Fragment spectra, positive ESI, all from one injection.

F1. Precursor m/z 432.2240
86.0963 323 C5H12N+
118.0868 362 C5H12NO2+
132.0815 321 C9H10N+
159.0915 337 C10H11N2+
225.1039 241 C14H13N2O+
269.1404 393
270.1249 829
287.1487 342 C15H19N4O2+ (loss of C6H11NO3)
297.1319 223
298.1172 429
315.1461 404 C16H19N4O3+ (loss of C5H11NO2)
414.2126 753 C21H28N5O4+ (loss of H2O)
415.2079 390
432.2224 999 precursor
Assignment: Tentatively CC(C)C(NC(=O)C(Cc1c[nH]c2ccccc12)NC(=O)C(N)CCC(N)=O)C(=O)O or a related isomer (C21H29N5O5, [M+H]+). Confidence 0.52. tR 2.6 min.
Structure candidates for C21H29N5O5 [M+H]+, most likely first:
  CC(C)C(NC(=O)C(Cc1c[nH]c2ccccc12)NC(=O)C(N)CCC(N)=O)C(=O)O (41%)
  something else (59%)

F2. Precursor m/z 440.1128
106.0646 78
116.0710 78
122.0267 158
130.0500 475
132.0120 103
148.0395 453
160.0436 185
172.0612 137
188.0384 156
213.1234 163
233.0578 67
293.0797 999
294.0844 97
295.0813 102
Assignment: Small ions: 116.0710 C5H10NO2+. Candidate ion formulas, none certain: C18H22N3O8S+, score 0.22. tR 2.6 min.

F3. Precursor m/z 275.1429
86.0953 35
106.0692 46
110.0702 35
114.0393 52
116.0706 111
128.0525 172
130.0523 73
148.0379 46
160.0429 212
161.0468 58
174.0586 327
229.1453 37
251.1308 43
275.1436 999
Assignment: Small ions: 116.0706 C5H10NO2+, 86.0953 C5H12N+. Candidate ion formulas, none certain: C12H23N2O3S+, score 0.36. tR 2.6 min.

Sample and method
Organism: Mus musculus
MS platform: maXis
Preparation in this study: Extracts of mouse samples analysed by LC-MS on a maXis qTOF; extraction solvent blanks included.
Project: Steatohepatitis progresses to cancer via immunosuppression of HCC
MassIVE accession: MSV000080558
